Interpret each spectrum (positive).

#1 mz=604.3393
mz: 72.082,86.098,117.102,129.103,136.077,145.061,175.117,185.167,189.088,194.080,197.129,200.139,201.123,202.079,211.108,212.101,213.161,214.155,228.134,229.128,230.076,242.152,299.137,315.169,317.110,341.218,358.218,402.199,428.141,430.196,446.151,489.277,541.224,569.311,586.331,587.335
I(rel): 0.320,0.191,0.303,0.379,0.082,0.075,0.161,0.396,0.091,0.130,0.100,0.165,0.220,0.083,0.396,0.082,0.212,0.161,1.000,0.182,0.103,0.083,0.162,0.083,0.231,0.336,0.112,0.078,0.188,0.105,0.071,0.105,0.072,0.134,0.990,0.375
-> Losses from the precursor: H2O to 586.331. By mass alone: 145.061 C5H9N2O3+, 136.077 C8H10NO+, 129.103 C6H13N2O+, 117.102 C5H13N2O+, 72.082 C4H10N+. Eluted at 3.7 min.

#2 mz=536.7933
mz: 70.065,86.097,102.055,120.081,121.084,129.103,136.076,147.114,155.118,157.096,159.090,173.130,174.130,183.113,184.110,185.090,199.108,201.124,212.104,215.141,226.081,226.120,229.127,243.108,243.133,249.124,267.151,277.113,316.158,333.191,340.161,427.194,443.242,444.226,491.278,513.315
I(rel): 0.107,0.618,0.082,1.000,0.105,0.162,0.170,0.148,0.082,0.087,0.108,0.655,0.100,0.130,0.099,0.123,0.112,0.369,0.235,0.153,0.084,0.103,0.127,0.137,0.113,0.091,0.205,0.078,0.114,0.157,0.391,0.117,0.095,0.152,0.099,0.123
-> By mass alone: 129.103 C6H13N2O+, 120.081 C8H10N+, 102.055 C4H8NO2+, 86.097 C5H12N+, 70.065 C4H8N+. Eluted at 3.8 min.

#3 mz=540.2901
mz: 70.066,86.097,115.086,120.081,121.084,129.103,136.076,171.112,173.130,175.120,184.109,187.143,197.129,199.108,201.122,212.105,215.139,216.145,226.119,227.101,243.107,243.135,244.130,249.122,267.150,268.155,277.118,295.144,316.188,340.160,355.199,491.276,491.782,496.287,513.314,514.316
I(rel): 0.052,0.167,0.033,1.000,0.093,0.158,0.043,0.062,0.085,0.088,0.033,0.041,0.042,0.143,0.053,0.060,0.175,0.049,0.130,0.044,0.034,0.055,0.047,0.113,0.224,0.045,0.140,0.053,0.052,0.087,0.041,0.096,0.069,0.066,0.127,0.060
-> By mass alone: 120.081 C8H10N+, 70.066 C4H8N+. Eluted at 3.8 min.

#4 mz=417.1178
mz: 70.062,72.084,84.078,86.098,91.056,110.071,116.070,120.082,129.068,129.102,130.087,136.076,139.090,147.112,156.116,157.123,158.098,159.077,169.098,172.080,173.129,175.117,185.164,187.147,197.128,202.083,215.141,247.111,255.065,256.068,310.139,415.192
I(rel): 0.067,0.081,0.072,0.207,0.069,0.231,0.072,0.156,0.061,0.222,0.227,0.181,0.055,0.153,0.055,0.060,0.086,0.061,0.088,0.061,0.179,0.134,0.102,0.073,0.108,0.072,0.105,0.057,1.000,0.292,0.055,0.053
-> Losses from the precursor: C6H10O5 to 255.065. By mass alone: 169.098 C8H13N2O2+, 159.077 C6H11N2O3+, 157.123 C9H17O2+, 147.112 C6H15N2O2+, 136.076 C8H10NO+, 130.087 C6H12NO2+, 120.082 C8H10N+, 110.071 C5H8N3+. Eluted at 3.7 min.

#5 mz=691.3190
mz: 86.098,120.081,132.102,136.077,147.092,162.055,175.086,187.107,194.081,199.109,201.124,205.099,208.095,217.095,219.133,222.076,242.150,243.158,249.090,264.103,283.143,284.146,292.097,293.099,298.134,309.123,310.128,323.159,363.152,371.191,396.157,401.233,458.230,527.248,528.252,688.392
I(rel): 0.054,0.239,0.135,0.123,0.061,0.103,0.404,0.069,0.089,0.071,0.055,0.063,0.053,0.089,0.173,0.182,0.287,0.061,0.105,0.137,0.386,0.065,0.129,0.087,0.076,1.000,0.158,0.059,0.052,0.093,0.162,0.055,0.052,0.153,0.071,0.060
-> Ion formula probably C33H47N4O12+. Eluted at 3.7 min.
Assigned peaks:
- 120.081 C8H10N+
- 132.102 C6H14NO2+
- 147.092 C9H11N2+
- 162.055 C9H8NO2+
- 175.086 C10H11N2O+
- 194.081 C10H12NO3+
- 199.109 C9H15N2O3+
- 201.124 C9H17N2O3+
- 222.076 C11H12NO4+
- 242.150 C11H20N3O3+
- 249.090 C15H11N3O+•
- 264.103 C17H14NO2+
- 283.143 C14H21NO5+•
- 292.097 C18H14NO3+
- 293.099 C10H17N2O8+
- 298.134 C20H16N3+
- 309.123 C18H17N2O3+
- 371.191 C15H31O10+
- 396.157 C21H22N3O5+
- 458.230 C24H32N3O6+

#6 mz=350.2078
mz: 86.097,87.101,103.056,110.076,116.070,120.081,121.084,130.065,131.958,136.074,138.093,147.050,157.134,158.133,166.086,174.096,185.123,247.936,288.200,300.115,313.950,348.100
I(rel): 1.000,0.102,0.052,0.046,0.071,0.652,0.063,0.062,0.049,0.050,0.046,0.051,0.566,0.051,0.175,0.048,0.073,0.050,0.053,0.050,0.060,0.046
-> [M+H]+ of C18H27N3O4; a weak lead is Ala-Leu-Phe, CC(C)CC(NC(=O)C(C)N)C(=O)NC(Cc1ccccc1)C(=O)O or something close to it. Likely class: Polypeptides. A better scan would help confirm this. Eluted at 3.9 min.
Assigned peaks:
- 86.097 C5H12N+
- 120.081 C8H10N+
- 130.065 C9H8N+
- 157.134 C8H17N2O+
- 166.086 C9H12NO2+
Ranked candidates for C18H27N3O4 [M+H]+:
- 0.36 Ala-Leu-Phe, CC(C)CC(NC(=O)C(C)N)C(=O)NC(Cc1ccccc1)C(=O)O
- 0.04 Ala-Ile-Phe, CCC(C)C(NC(=O)C(C)N)C(=O)NC(Cc1ccccc1)C(=O)O
- 0.03 Ala-Phe-Leu, CC(C)CC(NC(=O)C(Cc1ccccc1)NC(=O)C(C)N)C(=O)O
- 0.57 something else

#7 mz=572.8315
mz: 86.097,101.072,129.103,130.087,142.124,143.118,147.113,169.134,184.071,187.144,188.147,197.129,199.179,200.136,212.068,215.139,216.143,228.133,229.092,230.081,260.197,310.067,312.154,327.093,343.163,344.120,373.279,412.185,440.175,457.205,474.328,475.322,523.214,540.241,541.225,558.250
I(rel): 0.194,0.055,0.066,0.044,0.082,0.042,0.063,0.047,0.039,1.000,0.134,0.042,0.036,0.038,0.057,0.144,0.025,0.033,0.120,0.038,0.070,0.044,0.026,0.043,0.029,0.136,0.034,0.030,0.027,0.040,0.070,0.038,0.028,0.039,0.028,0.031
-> By mass alone: 147.113 C6H15N2O2+, 142.124 C8H16NO+, 129.103 C6H13N2O+, 101.072 C4H9N2O+, 86.097 C5H12N+. Eluted at 3.9 min.

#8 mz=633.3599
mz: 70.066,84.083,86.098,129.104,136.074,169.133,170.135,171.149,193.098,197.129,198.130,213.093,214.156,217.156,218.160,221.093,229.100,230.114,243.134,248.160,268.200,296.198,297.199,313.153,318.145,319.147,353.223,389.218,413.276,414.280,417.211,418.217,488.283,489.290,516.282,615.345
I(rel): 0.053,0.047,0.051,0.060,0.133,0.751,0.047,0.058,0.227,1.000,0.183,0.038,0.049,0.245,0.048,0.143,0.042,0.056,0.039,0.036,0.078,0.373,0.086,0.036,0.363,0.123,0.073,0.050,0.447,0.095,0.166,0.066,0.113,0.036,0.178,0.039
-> Ion C31H49N6O8+, likely [M+H]+ of C31H48N6O8; structure open. Likely class: Polypeptides. Eluted at 3.9 min.
Assigned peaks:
- 136.074 C6H8N4+•
- 169.133 C9H17N2O+
- 171.149 C9H19N2O+
- 193.098 C10H13N2O2+
- 197.129 C10H17N2O2+
- 214.156 C10H20N3O2+
- 217.156 C10H21N2O3+
- 221.093 C11H13N2O3+
- 230.114 C9H16N3O4+
- 296.198 C15H26N3O3+
- 318.145 C16H20N3O4+
- 353.223 C22H29N2O2+
- 413.276 C20H37N4O5+
- 417.211 C16H29N6O7+
- 516.282 C26H38N5O6+
Ranked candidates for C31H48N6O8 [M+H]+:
- 0.22 CC(C)C(NC(=O)C(NC(=O)C(NC(=O)C1CCCN1C(=O)C(Cc1ccc(O)cc1)NC(=O)CN)C(C)C)C(C)C)C(=O)O (in silico)
- 0.78 something else

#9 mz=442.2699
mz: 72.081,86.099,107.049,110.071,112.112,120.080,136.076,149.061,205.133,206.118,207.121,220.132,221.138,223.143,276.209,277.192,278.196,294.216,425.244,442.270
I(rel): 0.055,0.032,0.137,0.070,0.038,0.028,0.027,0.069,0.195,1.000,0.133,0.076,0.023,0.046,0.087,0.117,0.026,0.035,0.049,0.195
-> Ion C25H36N3O4+, likely [M+H]+ of C25H35N3O4; structure open. Likely class: Phenols. Eluted at 3.7 min.
Assigned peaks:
- 72.081 C4H10N+
- 107.049 C7H7O+
- 110.071 C5H8N3+
- 149.061 C9H9O2+
- 205.133 C12H17N2O+
- 206.118 C12H16NO2+
- 277.192 C16H25N2O2+
- 425.244 C25H33N2O4+ loss of NH3
- 442.270 C25H36N3O4+ precursor
Ranked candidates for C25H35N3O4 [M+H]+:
- 0.09 O=C(CCc1ccc(O)cc1)NCCCCNCCCNC(=O)CCc1ccc(O)cc1 (in silico)
- 0.08 NCCCCN(CCCNC(=O)CCc1ccc(O)cc1)C(=O)CCc1ccc(O)cc1 (in silico)
- 0.83 something else

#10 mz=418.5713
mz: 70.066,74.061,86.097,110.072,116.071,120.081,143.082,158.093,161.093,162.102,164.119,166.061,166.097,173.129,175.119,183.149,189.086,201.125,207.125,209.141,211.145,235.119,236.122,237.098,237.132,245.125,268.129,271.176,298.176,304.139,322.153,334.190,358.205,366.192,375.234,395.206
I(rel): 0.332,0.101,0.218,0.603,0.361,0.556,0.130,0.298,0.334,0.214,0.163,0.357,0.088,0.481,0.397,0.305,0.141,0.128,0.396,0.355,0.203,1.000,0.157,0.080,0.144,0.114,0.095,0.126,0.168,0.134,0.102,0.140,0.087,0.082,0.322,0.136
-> By mass alone: 143.082 C6H11N2O2+, 120.081 C8H10N+, 116.071 C5H10NO2+, 110.072 C5H8N3+, 86.097 C5H12N+. Eluted at 3.9 min.

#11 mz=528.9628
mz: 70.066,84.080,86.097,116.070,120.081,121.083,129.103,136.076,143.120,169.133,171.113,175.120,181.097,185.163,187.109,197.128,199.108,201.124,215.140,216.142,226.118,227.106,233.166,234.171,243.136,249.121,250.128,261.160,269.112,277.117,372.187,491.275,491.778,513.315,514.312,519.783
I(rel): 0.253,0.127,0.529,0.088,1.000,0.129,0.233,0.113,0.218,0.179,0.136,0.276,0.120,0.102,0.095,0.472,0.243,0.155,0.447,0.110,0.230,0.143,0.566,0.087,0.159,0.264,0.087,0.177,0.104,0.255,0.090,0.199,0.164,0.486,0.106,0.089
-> By mass alone: 136.076 C8H10NO+, 120.081 C8H10N+, 116.070 C5H10NO2+, 86.097 C5H12N+, 84.080 C5H10N+. Eluted at 3.8 min.

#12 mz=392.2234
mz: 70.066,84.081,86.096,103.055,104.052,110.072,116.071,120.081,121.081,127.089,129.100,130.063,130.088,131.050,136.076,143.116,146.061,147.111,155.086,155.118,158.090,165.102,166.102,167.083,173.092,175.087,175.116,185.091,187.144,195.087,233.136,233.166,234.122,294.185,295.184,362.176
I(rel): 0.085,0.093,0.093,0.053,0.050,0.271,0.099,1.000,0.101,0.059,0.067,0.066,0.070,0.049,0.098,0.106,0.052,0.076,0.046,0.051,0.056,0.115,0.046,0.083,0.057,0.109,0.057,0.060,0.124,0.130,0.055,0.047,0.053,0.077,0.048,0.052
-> By mass alone: 173.092 C7H13N2O3+, 165.102 C9H13N2O+, 120.081 C8H10N+, 116.071 C5H10NO2+, 110.072 C5H8N3+, 103.055 C8H7+, 86.096 C5H12N+, 84.081 C5H10N+. Eluted at 3.8 min.

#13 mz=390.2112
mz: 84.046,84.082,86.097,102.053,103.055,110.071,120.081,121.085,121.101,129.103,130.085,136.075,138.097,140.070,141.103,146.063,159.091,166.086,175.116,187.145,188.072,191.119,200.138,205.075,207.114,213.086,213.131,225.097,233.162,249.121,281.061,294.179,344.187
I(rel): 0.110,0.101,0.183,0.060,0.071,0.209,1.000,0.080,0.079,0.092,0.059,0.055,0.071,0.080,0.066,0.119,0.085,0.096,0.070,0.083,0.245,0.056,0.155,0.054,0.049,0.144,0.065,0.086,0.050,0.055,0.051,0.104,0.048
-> By mass alone: 141.103 C7H13N2O+, 129.103 C6H13N2O+, 121.101 C9H13+, 120.081 C8H10N+, 110.071 C5H8N3+, 103.055 C8H7+, 86.097 C5H12N+. Eluted at 3.8 min.

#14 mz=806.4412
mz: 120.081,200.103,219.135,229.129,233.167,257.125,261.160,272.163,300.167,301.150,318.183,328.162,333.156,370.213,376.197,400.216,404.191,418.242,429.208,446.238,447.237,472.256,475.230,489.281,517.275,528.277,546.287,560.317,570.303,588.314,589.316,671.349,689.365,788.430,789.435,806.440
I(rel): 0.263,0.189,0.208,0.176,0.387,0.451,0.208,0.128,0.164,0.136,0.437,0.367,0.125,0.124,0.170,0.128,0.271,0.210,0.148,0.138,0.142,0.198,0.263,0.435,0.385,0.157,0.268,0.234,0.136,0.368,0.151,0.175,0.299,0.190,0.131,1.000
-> Ion C37H60N9O11+, likely [M+H]+ of C37H59N9O11; structure open. Eluted at 3.8 min.
Assigned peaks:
- 120.081 C8H10N+
- 200.103 C8H14N3O3+
- 219.135 C10H15N6+
- 229.129 C9H17N4O3+
- 261.160 C15H21N2O2+
- 272.163 C13H18N7+
- 318.183 C17H24N3O3+
- 370.213 C21H28N3O3+
- 400.216 C12H30N7O8+
- 671.349 C29H49N7O11+•
- 788.430 C37H58N9O10+ loss of H2O
- 806.440 C37H60N9O11+ precursor

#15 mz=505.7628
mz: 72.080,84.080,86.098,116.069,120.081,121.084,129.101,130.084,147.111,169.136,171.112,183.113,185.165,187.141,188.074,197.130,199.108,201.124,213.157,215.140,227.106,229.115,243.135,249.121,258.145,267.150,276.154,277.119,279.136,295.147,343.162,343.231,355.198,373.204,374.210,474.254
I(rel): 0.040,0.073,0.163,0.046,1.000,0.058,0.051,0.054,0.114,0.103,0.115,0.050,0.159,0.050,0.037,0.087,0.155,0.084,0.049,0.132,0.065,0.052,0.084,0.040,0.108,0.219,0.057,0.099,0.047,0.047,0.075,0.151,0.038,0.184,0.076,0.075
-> By mass alone: 120.081 C8H10N+, 84.080 C5H10N+. Eluted at 3.8 min.

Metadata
Sample origin: Acinonyx jubatus
Mass spectrometer: maXis
Treatment: diet change to new meat diet
Material: feces
Method: C18 positive ESI maXis
Time: DAY 13
Health: healthy
Project: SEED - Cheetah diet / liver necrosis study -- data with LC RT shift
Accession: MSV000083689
